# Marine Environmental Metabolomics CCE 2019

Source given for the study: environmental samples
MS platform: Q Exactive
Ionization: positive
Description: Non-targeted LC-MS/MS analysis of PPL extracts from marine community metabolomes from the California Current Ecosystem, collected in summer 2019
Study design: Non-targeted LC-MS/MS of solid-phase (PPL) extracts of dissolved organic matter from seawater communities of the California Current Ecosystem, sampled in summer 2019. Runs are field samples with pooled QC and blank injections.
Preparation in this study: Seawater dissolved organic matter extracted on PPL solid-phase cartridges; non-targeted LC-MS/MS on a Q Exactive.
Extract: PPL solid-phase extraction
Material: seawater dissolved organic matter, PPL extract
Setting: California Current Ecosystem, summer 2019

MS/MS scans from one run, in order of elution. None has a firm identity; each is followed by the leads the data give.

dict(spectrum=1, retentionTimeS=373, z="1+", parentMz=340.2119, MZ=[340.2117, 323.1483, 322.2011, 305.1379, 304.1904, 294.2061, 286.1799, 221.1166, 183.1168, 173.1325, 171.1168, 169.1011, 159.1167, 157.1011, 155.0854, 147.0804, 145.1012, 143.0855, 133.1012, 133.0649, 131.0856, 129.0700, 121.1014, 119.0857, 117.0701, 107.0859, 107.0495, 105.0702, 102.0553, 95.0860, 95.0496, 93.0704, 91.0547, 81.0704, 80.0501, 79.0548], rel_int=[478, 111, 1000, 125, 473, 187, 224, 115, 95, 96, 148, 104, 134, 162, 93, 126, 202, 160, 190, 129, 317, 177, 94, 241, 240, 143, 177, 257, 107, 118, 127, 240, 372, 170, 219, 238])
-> The ion is C18H30NO5+.
Peak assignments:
340.2117 precursor
183.1168 C14H15+ (loss of C4H15NO5)
173.1325 C13H17+ (loss of C5H13NO5)
171.1168 C13H15+ (loss of C5H15NO5)
169.1011 C13H13+ (loss of C5H17NO5)
159.1167 C12H15+ (loss of C6H15NO5)
157.1011 C12H13+ (loss of C6H17NO5)
155.0854 C12H11+ (loss of C6H19NO5)
147.0804 C10H11O+ (loss of C8H19NO4)
143.0855 C11H11+ (loss of C7H19NO5)
133.1012 C10H13+
133.0649 C9H9O+
131.0856 C10H11+
129.0700 C10H9+
121.1014 C9H13+
119.0857 C9H11+
117.0701 C9H9+
107.0859 C8H11+
107.0495 C7H7O+
105.0702 C8H9+
102.0553 C4H8NO2+
95.0860 C7H11+
95.0496 C6H7O+
93.0704 C7H9+
91.0547 C7H7+
81.0704 C6H9+
80.0501 C5H6N+
79.0548 C6H7+

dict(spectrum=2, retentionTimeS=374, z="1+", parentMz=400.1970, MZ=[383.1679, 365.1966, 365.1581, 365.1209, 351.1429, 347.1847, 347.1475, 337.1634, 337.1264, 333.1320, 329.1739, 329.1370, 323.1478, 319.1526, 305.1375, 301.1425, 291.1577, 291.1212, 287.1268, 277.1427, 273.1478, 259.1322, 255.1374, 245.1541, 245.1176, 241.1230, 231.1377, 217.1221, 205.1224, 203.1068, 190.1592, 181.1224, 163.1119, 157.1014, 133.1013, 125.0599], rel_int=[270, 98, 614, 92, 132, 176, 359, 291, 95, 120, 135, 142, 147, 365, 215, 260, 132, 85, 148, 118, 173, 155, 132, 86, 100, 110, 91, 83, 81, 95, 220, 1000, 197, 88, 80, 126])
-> The ion is C19H30NO8+. This scan alone may not settle the call.

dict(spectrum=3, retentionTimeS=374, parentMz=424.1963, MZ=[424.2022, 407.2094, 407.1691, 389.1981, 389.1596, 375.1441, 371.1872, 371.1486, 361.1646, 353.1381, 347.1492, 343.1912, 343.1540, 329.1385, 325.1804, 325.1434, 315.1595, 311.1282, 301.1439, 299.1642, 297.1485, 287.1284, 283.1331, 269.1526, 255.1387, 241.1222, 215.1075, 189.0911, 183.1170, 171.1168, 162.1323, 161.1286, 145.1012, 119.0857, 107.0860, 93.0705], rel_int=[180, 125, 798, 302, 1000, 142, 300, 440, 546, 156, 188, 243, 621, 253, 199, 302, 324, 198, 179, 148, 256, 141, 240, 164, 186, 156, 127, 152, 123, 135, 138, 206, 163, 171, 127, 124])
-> C21H30NO8+; most likely C21H26O8 as [M+NH4]+. No structure assigned.

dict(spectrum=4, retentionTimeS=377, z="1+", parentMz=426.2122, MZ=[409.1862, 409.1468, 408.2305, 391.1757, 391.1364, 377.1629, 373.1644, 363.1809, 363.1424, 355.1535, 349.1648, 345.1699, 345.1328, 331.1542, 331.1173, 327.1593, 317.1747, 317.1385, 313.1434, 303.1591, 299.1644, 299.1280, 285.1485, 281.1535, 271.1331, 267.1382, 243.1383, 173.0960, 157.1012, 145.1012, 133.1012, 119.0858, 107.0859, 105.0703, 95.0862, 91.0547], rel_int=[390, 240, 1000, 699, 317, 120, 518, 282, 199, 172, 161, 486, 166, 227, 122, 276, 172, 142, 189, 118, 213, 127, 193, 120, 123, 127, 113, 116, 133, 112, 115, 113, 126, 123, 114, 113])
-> C21H32NO8+; most likely C21H28O8 as [M+NH4]+. No structure assigned.
Peak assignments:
409.1862 C21H29O8+ (loss of NH3)
391.1757 C21H27O7+ (loss of H2O + NH3)
363.1809 C20H27O6+ (loss of CH5NO2)
349.1648 C19H25O6+ (loss of C2H7NO2)
345.1699 C20H25O5+ (loss of CH7NO3)
331.1542 C19H23O5+ (loss of C2H9NO3)
327.1593 C20H23O4+ (loss of CH9NO4)
317.1385 C18H21O5+ (loss of C3H11NO3)
299.1644 C19H23O3+ (loss of C2H9NO5)
299.1280 C18H19O4+ (loss of C3H13NO4)
267.1382 C18H19O2+ (loss of C3H13NO6)
243.1383 C16H19O2+ (loss of C5H13NO6)
173.0960 C12H13O+
157.1012 C12H13+
133.1012 C10H13+
119.0858 C9H11+
107.0859 C8H11+
105.0703 C8H9+
95.0862 C7H11+
91.0547 C7H7+

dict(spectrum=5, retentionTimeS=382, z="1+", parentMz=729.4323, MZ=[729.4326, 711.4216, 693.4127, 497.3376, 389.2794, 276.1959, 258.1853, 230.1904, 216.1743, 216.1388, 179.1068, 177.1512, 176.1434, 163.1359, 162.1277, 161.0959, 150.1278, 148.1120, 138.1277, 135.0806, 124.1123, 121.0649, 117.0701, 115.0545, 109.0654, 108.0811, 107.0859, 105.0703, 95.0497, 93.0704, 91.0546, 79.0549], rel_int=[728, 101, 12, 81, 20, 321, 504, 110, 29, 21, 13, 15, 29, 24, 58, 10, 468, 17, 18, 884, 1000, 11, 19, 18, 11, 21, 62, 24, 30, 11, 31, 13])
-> Best ion formula, uncertain: C40H61N2O10+.
Peak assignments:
729.4326 precursor
497.3376 C30H45N2O4+
276.1959 C17H26NO2+
258.1853 C17H24NO+
230.1904 C16H24N+
162.1277 C11H16N+
150.1278 C10H16N+
135.0806 C9H11O+
124.1123 C8H14N+
107.0859 C8H11+

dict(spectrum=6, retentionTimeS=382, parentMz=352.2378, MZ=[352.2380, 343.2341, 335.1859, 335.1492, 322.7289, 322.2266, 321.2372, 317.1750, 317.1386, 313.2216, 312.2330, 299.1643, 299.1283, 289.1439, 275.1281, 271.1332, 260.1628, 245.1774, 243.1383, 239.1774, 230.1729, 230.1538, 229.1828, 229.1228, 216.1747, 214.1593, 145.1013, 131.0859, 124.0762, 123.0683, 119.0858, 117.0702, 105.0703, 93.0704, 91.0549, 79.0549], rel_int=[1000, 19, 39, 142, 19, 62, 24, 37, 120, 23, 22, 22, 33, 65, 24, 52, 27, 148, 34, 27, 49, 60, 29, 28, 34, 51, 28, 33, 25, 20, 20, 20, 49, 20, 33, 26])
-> Reads as calcium adduct ion (CaC15H38NO5+).

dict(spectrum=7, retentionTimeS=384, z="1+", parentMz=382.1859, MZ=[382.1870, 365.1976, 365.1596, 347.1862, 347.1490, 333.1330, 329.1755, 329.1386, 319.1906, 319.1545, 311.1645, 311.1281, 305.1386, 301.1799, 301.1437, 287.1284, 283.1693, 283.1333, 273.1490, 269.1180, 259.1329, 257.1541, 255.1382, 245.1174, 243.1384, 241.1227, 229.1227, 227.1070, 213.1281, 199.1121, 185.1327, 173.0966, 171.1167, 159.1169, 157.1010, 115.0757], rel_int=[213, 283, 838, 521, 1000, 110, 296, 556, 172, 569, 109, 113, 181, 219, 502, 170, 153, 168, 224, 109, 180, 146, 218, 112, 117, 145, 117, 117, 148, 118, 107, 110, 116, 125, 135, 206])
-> C19H28NO7+; most likely C19H24O7 as [M+NH4]+. No structure assigned.
Peak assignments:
382.1870 precursor
329.1386 C19H21O5+ (loss of 2 H2O + NH3)
319.1545 C18H23O5+ (loss of CH5NO2)
311.1281 C19H19O4+ (loss of H9NO3)
305.1386 C17H21O5+ (loss of C2H7NO2)
301.1437 C18H21O4+ (loss of CH7NO3)
287.1284 C17H19O4+ (loss of C2H9NO3)
283.1333 C18H19O3+ (loss of CH9NO4)
273.1490 C17H21O3+ (loss of C2H7NO4)
269.1180 C17H17O3+ (loss of C2H11NO4)
259.1329 C16H19O3+ (loss of C3H9NO4)
257.1541 C17H21O2+ (loss of C2H7NO5)
255.1382 C17H19O2+ (loss of C2H9NO5)
245.1174 C15H17O3+ (loss of C4H11NO4)
243.1384 C16H19O2+ (loss of C3H9NO5)
241.1227 C16H17O2+ (loss of C3H11NO5)
229.1227 C15H17O2+ (loss of C4H11NO5)
213.1281 C15H17O+ (loss of C4H11NO6)
199.1121 C14H15O+ (loss of C5H13NO6)
185.1327 C14H17+ (loss of C5H11NO7)
173.0966 C12H13O+
171.1167 C13H15+
159.1169 C12H15+
157.1010 C12H13+
115.0757 C6H11O2+

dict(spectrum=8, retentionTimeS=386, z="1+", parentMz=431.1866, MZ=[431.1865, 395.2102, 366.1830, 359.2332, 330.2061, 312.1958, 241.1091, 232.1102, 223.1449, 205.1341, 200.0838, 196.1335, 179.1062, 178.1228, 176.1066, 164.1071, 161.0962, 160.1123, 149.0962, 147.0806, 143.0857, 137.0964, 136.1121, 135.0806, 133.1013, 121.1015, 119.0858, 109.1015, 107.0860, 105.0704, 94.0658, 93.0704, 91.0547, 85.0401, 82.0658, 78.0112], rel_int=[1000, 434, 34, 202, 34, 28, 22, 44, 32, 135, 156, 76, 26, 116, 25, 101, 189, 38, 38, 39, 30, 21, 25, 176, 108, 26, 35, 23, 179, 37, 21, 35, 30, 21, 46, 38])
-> Losses from the precursor: HCl to 395.2102. Low-mass fragments fit 164.1071 C10H14NO+, 161.0962 C11H13O+, 160.1123 C11H14N+, 149.0962 C10H13O+, 147.0806 C10H11O+, 143.0857 C11H11+, 136.1121 C9H14N+, 135.0806 C9H11O+, 133.1013 C10H13+, 121.1015 C9H13+, 119.0858 C9H11+, 109.1015 C8H13+, 107.0860 C8H11+, 105.0704 C8H9+, 93.0704 C7H9+, 91.0547 C7H7+, 82.0658 C5H8N+.

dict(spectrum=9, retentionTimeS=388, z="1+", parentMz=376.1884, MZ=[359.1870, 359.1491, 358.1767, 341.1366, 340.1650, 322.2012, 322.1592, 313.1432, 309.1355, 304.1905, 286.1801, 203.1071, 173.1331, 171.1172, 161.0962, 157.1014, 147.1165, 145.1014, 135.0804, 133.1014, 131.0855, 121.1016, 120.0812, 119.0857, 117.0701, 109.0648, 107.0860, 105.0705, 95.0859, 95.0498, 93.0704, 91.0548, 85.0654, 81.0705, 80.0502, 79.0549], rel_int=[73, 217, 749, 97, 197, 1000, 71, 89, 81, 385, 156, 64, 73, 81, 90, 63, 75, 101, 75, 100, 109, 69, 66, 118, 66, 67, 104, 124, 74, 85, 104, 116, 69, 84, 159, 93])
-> Low-mass fragments fit 173.1331 C13H17+, 171.1172 C13H15+, 161.0962 C11H13O+, 157.1014 C12H13+, 133.1014 C10H13+, 121.1016 C9H13+, 120.0812 C8H10N+, 119.0857 C9H11+, 117.0701 C9H9+, 109.0648 C7H9O+, 107.0860 C8H11+, 105.0705 C8H9+, 95.0859 C7H11+, 95.0498 C6H7O+, 93.0704 C7H9+, 91.0548 C7H7+, 85.0654 C5H9O+, 81.0705 C6H9+, 80.0502 C5H6N+, 79.0549 C6H7+.

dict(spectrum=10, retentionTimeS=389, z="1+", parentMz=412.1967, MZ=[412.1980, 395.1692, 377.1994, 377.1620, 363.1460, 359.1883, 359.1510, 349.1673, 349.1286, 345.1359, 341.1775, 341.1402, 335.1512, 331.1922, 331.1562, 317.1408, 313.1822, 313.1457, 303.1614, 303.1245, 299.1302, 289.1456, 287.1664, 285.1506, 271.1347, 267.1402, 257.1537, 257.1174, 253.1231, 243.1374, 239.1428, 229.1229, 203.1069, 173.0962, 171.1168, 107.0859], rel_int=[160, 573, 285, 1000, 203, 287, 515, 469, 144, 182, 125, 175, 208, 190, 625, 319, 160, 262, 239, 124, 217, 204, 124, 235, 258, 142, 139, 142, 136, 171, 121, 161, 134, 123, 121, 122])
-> C20H30NO8+; most likely C20H26O8 as [M+NH4]+. No structure assigned.

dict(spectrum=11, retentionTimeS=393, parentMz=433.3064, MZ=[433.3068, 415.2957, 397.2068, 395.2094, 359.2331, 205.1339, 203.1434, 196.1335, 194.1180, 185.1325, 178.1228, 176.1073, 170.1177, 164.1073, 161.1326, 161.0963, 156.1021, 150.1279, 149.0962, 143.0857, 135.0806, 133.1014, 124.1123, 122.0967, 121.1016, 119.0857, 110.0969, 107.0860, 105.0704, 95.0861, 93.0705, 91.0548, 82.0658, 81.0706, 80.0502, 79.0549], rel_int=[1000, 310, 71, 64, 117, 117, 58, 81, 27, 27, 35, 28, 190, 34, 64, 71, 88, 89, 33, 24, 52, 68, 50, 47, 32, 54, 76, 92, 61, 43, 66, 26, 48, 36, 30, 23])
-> C25H41N2O4+; most likely C25H40N2O4 as [M+H]+. No structure assigned. This scan alone may not settle the call.
Peak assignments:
433.3068 precursor
359.2331 C21H31N2O3+ (loss of C4H10O)
205.1339 C12H17N2O+
203.1434 C14H19O+
196.1335 C11H18NO2+
194.1180 C11H16NO2+
185.1325 C14H17+
178.1228 C11H16NO+
176.1073 C11H14NO+
170.1177 C9H16NO2+
164.1073 C10H14NO+
161.1326 C12H17+
161.0963 C11H13O+
156.1021 C8H14NO2+
150.1279 C10H16N+
149.0962 C10H13O+
143.0857 C11H11+
135.0806 C9H11O+
133.1014 C10H13+
124.1123 C8H14N+
122.0967 C8H12N+
121.1016 C9H13+
119.0857 C9H11+
110.0969 C7H12N+
107.0860 C8H11+
105.0704 C8H9+
95.0861 C7H11+
93.0705 C7H9+
91.0548 C7H7+
82.0658 C5H8N+
81.0706 C6H9+
80.0502 C5H6N+
79.0549 C6H7+

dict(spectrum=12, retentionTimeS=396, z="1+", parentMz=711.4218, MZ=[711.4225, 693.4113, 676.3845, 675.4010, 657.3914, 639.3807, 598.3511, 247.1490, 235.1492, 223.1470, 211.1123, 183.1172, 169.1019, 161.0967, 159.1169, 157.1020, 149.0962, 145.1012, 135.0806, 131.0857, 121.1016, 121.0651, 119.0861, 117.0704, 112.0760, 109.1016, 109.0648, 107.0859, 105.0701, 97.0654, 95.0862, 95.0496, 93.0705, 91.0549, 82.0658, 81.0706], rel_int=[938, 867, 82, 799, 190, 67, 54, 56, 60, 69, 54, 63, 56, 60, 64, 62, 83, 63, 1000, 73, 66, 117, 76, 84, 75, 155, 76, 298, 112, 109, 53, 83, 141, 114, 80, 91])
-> Best ion formula, uncertain: C40H59N2O9+.
Peak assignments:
711.4225 precursor
693.4113 C40H57N2O8+ (loss of H2O)
675.4010 C40H55N2O7+ (loss of 2 H2O)
657.3914 C40H53N2O6+ (loss of 3 H2O)
639.3807 C40H51N2O5+ (loss of H8O4)
247.1490 C19H19+
235.1492 C18H19+
211.1123 C15H15O+
183.1172 C14H15+
169.1019 C13H13+
161.0967 C11H13O+
159.1169 C12H15+
157.1020 C12H13+
149.0962 C10H13O+
135.0806 C9H11O+
131.0857 C10H11+
121.1016 C9H13+
121.0651 C8H9O+
119.0861 C9H11+
117.0704 C9H9+
112.0760 C6H10NO+
109.1016 C8H13+
109.0648 C7H9O+
107.0859 C8H11+
105.0701 C8H9+
97.0654 C6H9O+
95.0862 C7H11+
95.0496 C6H7O+
93.0705 C7H9+
91.0549 C7H7+
82.0658 C5H8N+
81.0706 C6H9+

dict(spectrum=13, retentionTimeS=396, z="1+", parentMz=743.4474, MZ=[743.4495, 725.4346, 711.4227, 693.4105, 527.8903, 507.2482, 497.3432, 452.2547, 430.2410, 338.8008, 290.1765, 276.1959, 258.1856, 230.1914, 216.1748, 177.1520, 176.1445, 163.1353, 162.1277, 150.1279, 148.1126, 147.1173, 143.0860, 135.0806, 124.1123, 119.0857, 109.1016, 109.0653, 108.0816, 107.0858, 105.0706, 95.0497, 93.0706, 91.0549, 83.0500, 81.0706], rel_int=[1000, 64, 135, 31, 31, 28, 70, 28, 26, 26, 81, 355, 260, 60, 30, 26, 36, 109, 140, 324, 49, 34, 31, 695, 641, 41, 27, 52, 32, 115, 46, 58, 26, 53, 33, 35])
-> Losses from the precursor: CH4O to 711.4227. Ranked ion formulas (unconfirmed): C41H63N2O10+ 0.64. If right, neutral C41H62N2O10, [M+H]+. Assuming C41H63N2O10+: peaks explained: 711.4227 C40H59N2O9+, 290.1765 C17H24NO3+, 276.1959 C17H26NO2+, 258.1856 C17H24NO+, 230.1914 C16H24N+, 216.1748 C15H22N+, 176.1445 C12H18N+, 162.1277 C11H16N+, 150.1279 C10H16N+, 148.1126 C10H14N+, 147.1173 C11H15+, 143.0860 C11H11+, 135.0806 C9H11O+, 124.1123 C8H14N+, 119.0857 C9H11+, 109.0653 C7H9O+, 108.0816 C7H10N+, 107.0858 C8H11+, 105.0706 C8H9+, 95.0497 C6H7O+, 91.0549 C7H7+, 83.0500 C5H7O+, 81.0706 C6H9+.

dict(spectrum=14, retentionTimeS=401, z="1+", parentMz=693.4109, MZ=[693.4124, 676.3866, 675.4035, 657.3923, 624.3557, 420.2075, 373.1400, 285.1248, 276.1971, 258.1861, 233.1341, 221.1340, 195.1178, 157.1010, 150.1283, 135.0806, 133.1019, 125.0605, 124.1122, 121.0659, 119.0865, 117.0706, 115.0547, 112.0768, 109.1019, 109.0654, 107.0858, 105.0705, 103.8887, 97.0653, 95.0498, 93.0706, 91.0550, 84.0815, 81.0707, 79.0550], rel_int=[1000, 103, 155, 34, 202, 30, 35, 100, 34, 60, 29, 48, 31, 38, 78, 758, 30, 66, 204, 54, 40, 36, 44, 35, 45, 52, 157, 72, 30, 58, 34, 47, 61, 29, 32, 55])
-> Losses from the precursor: NH3 to 676.3866, H2O to 675.4035. Ranked ion formulas (unconfirmed): C40H57N2O8+ 0.78. If right, neutral C40H56N2O8, [M+H]+. Assuming C40H57N2O8+: peaks explained: 676.3866 C40H54NO8+, 675.4035 C40H55N2O7+, 657.3923 C40H53N2O6+, 624.3557 C36H50NO8+, 373.1400 C19H21N2O6+, 285.1248 C16H17N2O3+, 276.1971 C17H26NO2+, 258.1861 C17H24NO+, 221.1340 C17H17+, 195.1178 C15H15+, 157.1010 C12H13+, 150.1283 C10H16N+, 135.0806 C9H11O+, 125.0605 C7H9O2+, 124.1122 C8H14N+, 121.0659 C8H9O+, 119.0865 C9H11+, 117.0706 C9H9+, 115.0547 C9H7+, 112.0768 C6H10NO+, 109.1019 C8H13+, 109.0654 C7H9O+, 107.0858 C8H11+, 105.0705 C8H9+, 97.0653 C6H9O+, 95.0498 C6H7O+, 93.0706 C7H9+, 91.0550 C7H7+, 81.0707 C6H9+, 79.0550 C6H7+.

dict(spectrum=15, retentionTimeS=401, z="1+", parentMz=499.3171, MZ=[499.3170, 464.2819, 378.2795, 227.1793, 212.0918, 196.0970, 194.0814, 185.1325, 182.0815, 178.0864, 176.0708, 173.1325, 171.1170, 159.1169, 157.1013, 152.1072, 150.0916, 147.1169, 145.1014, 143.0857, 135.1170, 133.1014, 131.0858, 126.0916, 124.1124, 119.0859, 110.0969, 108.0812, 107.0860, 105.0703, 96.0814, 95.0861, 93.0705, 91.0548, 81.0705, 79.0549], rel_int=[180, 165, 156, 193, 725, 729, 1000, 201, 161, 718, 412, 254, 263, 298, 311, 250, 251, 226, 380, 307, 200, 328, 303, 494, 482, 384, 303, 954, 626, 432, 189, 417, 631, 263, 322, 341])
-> Best ion formula, uncertain: C29H43N2O5+. This scan alone may not settle the call.
Peak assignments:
499.3170 precursor
464.2819 C29H38NO4+ (loss of H2O + NH3)
378.2795 C26H36NO+ (loss of C3H7NO4)
227.1793 C17H23+
212.0918 C10H14NO4+
196.0970 C10H14NO3+
194.0814 C10H12NO3+
185.1325 C14H17+
182.0815 C9H12NO3+
178.0864 C10H12NO2+
176.0708 C10H10NO2+
173.1325 C13H17+
171.1170 C13H15+
159.1169 C12H15+
157.1013 C12H13+
152.1072 C9H14NO+
150.0916 C9H12NO+
147.1169 C11H15+
143.0857 C11H11+
135.1170 C10H15+
133.1014 C10H13+
131.0858 C10H11+
126.0916 C7H12NO+
124.1124 C8H14N+
119.0859 C9H11+
110.0969 C7H12N+
108.0812 C7H10N+
107.0860 C8H11+
105.0703 C8H9+
96.0814 C6H10N+
95.0861 C7H11+
93.0705 C7H9+
91.0548 C7H7+
81.0705 C6H9+
79.0549 C6H7+

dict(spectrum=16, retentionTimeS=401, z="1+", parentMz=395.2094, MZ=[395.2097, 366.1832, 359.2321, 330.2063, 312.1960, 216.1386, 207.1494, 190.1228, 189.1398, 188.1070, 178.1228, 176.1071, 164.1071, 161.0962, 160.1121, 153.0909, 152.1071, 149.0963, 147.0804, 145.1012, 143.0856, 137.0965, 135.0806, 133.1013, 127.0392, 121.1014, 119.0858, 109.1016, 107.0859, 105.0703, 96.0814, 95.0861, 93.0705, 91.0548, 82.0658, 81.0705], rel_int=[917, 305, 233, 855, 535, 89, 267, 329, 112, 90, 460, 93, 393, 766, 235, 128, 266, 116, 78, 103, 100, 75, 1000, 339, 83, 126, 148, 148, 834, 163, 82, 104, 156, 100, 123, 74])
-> Low-mass fragments fit 164.1071 C10H14NO+, 161.0962 C11H13O+, 152.1071 C9H14NO+, 149.0963 C10H13O+, 143.0856 C11H11+, 137.0965 C9H13O+, 135.0806 C9H11O+, 133.1013 C10H13+, 127.0392 C6H7O3+, 121.1014 C9H13+, 119.0858 C9H11+, 109.1016 C8H13+, 107.0859 C8H11+, 105.0703 C8H9+, 96.0814 C6H10N+, 95.0861 C7H11+, 93.0705 C7H9+, 91.0548 C7H7+, 82.0658 C5H8N+, 81.0705 C6H9+.
